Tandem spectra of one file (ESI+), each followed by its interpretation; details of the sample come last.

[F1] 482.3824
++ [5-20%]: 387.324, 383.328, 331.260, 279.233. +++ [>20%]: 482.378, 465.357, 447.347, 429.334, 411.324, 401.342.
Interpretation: Mass differences fit NH3 to 465.357, H2O + NH3 to 447.347. Formula: undetermined. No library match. RT 0.8 min.

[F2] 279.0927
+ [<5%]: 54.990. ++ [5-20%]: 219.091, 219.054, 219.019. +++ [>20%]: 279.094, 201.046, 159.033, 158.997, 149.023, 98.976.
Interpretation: Ion formula C18H16OP+; adduct and structure open. Some main peaks are unassigned, so the spectrum may be mixed. RT 0.8 min.

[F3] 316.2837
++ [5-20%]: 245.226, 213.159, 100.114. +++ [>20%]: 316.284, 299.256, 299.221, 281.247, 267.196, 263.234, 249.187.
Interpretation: Ion formula C18H38NO3+; adduct and structure open. This scan alone may not settle the call. RT 0.8 min.

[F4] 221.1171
++ [5-20%]: 203.116, 161.097 [C11H13O+ loss of C2H4O2], 149.068, 146.071, 133.097, 105.074. +++ [>20%]: 221.119 [precursor], 179.107 [C11H15O2+ loss of C2H2O], 165.055 [C9H9O3+ loss of C4H8], 137.059 [C8H9O2+ loss of C5H8O].
Interpretation: Ion formula C13H17O3+; adduct and structure open. This scan alone may not settle the call. RT 0.9 min.

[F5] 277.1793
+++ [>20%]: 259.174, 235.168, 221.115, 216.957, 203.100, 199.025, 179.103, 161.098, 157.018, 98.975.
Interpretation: Mass differences fit C2H2O to 235.168. Formula: undetermined. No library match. RT 0.9 min.

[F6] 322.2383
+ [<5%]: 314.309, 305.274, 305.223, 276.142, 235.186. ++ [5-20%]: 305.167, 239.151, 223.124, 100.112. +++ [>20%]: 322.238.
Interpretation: Ion formula probably C19H32NO3+. This scan alone may not settle the call. RT 0.9 min.

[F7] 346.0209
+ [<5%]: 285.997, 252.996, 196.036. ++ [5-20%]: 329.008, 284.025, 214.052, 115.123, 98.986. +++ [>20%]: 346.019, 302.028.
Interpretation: Reads as metal adduct ion. RT 0.9 min.

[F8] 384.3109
+ [<5%]: 138.056 [C7H8NO2+], 85.030. ++ [5-20%]: 367.308, 367.276, 338.115, 200.040. +++ [>20%]: 384.312 [precursor], 349.274 [C22H37O3+ loss of H2O + NH3], 331.262 [C22H35O2+ loss of 2 H2O + NH3], 100.114.
Interpretation: Ion formula probably C22H42NO4+. RT 0.9 min.

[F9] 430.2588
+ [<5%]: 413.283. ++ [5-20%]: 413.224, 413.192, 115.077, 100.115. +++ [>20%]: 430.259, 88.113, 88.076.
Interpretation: Formula candidates: C25H36NO5+ (score 0.61, explains 46%). If C25H36NO5+: main product ions: 88.113 C5H14N+, 88.076 C4H10NO+. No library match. RT 0.9 min.

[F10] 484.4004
++ [5-20%]: 467.318, 389.339, 385.354, 100.113. +++ [>20%]: 484.397 [precursor], 467.373 [C28H51O5+ loss of NH3], 449.361 [C28H49O4+ loss of H2O + NH3], 431.350, 413.343 [C28H45O2+ loss of H9NO3], 403.358 [C27H47O2+ loss of CH7NO3].
Interpretation: Ion formula probably C28H54NO5+. RT 0.9 min.

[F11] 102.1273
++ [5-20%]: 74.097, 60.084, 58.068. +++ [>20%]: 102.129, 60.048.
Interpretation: Ion formula probably C6H16N+. RT 0.9 min.

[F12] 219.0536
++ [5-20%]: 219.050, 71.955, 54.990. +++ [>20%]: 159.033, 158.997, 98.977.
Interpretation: Reads as metal adduct ion. RT 0.9 min.

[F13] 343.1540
++ [5-20%]: 343.155 [precursor]. +++ [>20%]: 163.076 [C10H11O2+], 105.034 [C7H5O+].
Interpretation: Tentatively Di(propylene glycol) dibenzoate, CC(COCC(C)OC(=O)c1ccccc1)OC(=O)c1ccccc1 (C20H22O5, [M+H]+). Likely class: Benzene and substituted derivatives. RT 0.9 min.
Chance of each structure for C20H22O5 [M+H]+: Di(propylene glycol) dibenzoate, CC(COCC(C)OC(=O)c1ccccc1)OC(=O)c1ccccc1 0.69 | 2-(2-benzoyloxypropoxy)propyl benzoate, CC(COC(=O)c1ccccc1)OCC(C)OC(=O)c1ccccc1 0.09 | 3-(3-benzoyloxypropoxy)propyl benzoate, O=C(OCCCOCCCOC(=O)c1ccccc1)c1ccccc1 0.08 | 2-(1-benzoyloxypropan-2-yloxy)propyl benzoate, CC(COC(=O)c1ccccc1)OC(C)COC(=O)c1ccccc1 0.08 | none of these 0.06

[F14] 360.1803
++ [5-20%]: 360.181 [precursor]. +++ [>20%]: 343.154 [C20H23O5+ loss of NH3], 163.076 [C10H11O2+], 105.035 [C7H5O+].
Interpretation: [M+NH4]+ of C20H22O5; a weak lead is Di(propylene glycol) dibenzoate, CC(COCC(C)OC(=O)c1ccccc1)OC(=O)c1ccccc1 or something close to it. RT 0.9 min.
Chance of each structure for C20H22O5 [M+NH4]+: Di(propylene glycol) dibenzoate, CC(COCC(C)OC(=O)c1ccccc1)OC(=O)c1ccccc1 0.40 | 3-(3-benzoyloxypropoxy)propyl benzoate, O=C(OCCCOCCCOC(=O)c1ccccc1)c1ccccc1 0.08 | 2-(2-benzoyloxypropoxy)propyl benzoate, CC(COC(=O)c1ccccc1)OCC(C)OC(=O)c1ccccc1 0.04 | 2-(1-benzoyloxypropan-2-yloxy)propyl benzoate, CC(COC(=O)c1ccccc1)OC(C)COC(=O)c1ccccc1 0.03 | none of these 0.45

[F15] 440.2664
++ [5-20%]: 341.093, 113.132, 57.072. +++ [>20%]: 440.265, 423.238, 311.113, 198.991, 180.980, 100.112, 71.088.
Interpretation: Low-mass fragments fit 100.112 C6H14N+. Formula: undetermined. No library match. RT 0.9 min.

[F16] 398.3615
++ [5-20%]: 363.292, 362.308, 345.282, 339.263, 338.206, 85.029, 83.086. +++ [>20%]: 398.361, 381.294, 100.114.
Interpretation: Ion formula C24H48NO3+; adduct and structure open. RT 1.0 min.

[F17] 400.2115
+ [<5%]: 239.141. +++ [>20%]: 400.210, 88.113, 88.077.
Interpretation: Ion formula probably C23H30NO5+. This scan alone may not settle the call. RT 1.0 min.

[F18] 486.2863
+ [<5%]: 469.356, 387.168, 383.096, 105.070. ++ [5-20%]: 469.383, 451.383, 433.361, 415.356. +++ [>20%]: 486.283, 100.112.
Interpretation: Low-mass fragments fit 105.070 C8H9+, 100.112 C6H14N+. Formula: undetermined. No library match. RT 1.0 min.

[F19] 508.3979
++ [5-20%]: 413.338, 385.344, 377.267 [C23H37O4+], 223.169 [C14H23O2+]. +++ [>20%]: 508.402 [precursor], 491.375 [C30H51O5+ loss of NH3], 473.363 [C30H49O4+ loss of H2O + NH3], 455.349, 437.339, 403.354.
Interpretation: C30H54NO5+; most likely C30H50O5 as [M+NH4]+. No structure assigned. This scan alone may not settle the call. RT 1.0 min.

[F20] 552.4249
++ [5-20%]: 499.365, 492.309, 453.376 [C31H49O2+ loss of CH9NO4], 453.349, 403.281, 100.111, 88.078. +++ [>20%]: 535.399 [C32H55O6+ loss of NH3], 517.392 [C32H53O5+ loss of H2O + NH3], 499.386.
Interpretation: Ion formula probably C32H58NO6+. RT 1.0 min.

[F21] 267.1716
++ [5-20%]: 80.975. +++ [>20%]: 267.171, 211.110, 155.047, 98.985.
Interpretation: C12H27O4P, seen as [M+H]+; assigned to Tributyl phosphate, CCCCOP(=O)(OCCCC)OCCCC. RT 1.0 min.

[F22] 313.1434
+++ [>20%]: 313.144 [precursor], 205.086 [C12H13O3+], 149.024 [C8H5O3+], 91.056.
Interpretation: Likely Benzyl butyl phthalate, CCCCOC(=O)c1ccccc1C(=O)OCc1ccccc1 or a close isomer (C19H20O4, [M+H]+). Likely class: Benzene and substituted derivatives. RT 1.0 min.
Chance of each structure for C19H20O4 [M+H]+: Benzyl butyl phthalate, CCCCOC(=O)c1ccccc1C(=O)OCc1ccccc1 0.45 | none of these 0.55

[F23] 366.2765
+ [<5%]: 279.091. ++ [5-20%]: 211.110 [C8H20O4P+], 155.046, 88.113 [C5H14N+], 88.077, 83.087. +++ [>20%]: 366.277 [precursor], 267.171 [C12H28O4P+ loss of C6H13N], 100.113 [C6H14N+], 98.985 [H4O4P+].
Interpretation: Ion formula probably C18H41NO4P+. Likely class: Organic phosphoric acids and derivatives. RT 1.0 min.

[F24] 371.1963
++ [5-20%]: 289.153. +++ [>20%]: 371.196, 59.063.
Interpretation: Ion formula probably C21H27N2O4+. This scan alone may not settle the call. Some main peaks are unassigned, so the spectrum may be mixed. RT 1.0 min.

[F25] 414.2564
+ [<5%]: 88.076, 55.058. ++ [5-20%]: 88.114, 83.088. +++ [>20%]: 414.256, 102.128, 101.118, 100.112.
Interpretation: Low-mass fragments fit 102.128 C6H16N+, 100.112 C6H14N+, 88.076 C4H10NO+. Formula: undetermined. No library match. RT 1.0 min.

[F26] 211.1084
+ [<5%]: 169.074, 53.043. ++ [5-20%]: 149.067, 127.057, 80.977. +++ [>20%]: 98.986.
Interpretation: Ion formula C8H20O4P+; adduct and structure open. This scan alone may not settle the call. RT 1.0 min.

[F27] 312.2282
++ [5-20%]: 295.170. +++ [>20%]: 312.229 [precursor], 267.173 [C12H28O4P+ loss of C2H7N], 211.109 [C8H20O4P+], 155.046 [C4H12O4P+], 98.985 [H4O4P+].
Interpretation: C14H35NO4P+; most likely C14H31O4P as [M+NH4]+. No structure assigned. Likely class: Organic phosphoric acids and derivatives. RT 1.1 min.
Chance of each structure for C14H31O4P [M+NH4]+: dibutyl hexyl phosphate, CCCCCCOP(=O)(OCCCC)OCCCC 0.11 | butyl ethyl octyl phosphate, CCCCCCCCOP(=O)(OCC)OCCCC 0.04 | none of these 0.85

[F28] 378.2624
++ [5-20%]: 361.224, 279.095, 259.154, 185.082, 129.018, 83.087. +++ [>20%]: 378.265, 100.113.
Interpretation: Ion formula probably C22H36NO4+. This scan alone may not settle the call. RT 1.1 min.

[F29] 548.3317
+ [<5%]: 487.227. ++ [5-20%]: 505.231, 257.303, 256.299 [C17H38N+]. +++ [>20%]: 548.334 [precursor], 184.073 [C5H15NO4P+].
Interpretation: Ion formula probably C27H51NO8P+. This scan alone may not settle the call. RT 1.3 min.

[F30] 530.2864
+ [<5%]: 513.410, 495.401, 479.190, 269.224, 103.040 [C4H7O3+]. ++ [5-20%]: 317.268 [C18H37O4+], 281.249 [C18H33O2+], 203.179 [C15H23+]. +++ [>20%]: 530.288 [precursor], 389.269 [C24H37O4+].
Interpretation: Ion formula probably C26H45NO8P+. RT 1.3 min.

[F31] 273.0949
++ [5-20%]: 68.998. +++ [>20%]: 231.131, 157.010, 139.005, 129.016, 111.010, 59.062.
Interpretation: Ion formula probably C12H17O7+. This scan alone may not settle the call. RT 1.4 min.

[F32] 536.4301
++ [5-20%]: 477.223, 419.313, 417.302, 405.301 [C25H41O4+], 403.354, 369.281. +++ [>20%]: 519.405 [C32H55O5+ loss of NH3], 501.393 [C32H53O4+ loss of H2O + NH3], 483.378, 465.376.
Interpretation: Ion formula probably C32H58NO5+. This scan alone may not settle the call. RT 1.4 min.

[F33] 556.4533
++ [5-20%]: 485.400 [C32H53O3+ loss of H9NO3], 467.389 [C32H51O2+ loss of H11NO4], 415.286, 391.357 [C26H47O2+], 379.286, 343.263. +++ [>20%]: 556.451, 539.429 [C32H59O6+ loss of NH3], 521.419 [C32H57O5+ loss of H2O + NH3], 503.412 [C32H55O4+ loss of 2 H2O + NH3].
Interpretation: Ion formula probably C32H62NO6+. RT 1.4 min.
Chance of each structure for C32H58O6 [M+NH4]+: 13,20-dioxodotriacontanedioic acid, O=C(O)CCCCCCCCCCCC(=O)CCCCCCC(=O)CCCCCCCCCCCC(=O)O 0.34 | none of these 0.66

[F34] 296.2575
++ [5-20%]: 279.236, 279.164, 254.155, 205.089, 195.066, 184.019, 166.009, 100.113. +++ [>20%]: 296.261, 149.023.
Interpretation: Ion formula probably C18H34NO2+. RT 1.4 min.

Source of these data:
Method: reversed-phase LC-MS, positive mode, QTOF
Run type: pooled QC
Dataset: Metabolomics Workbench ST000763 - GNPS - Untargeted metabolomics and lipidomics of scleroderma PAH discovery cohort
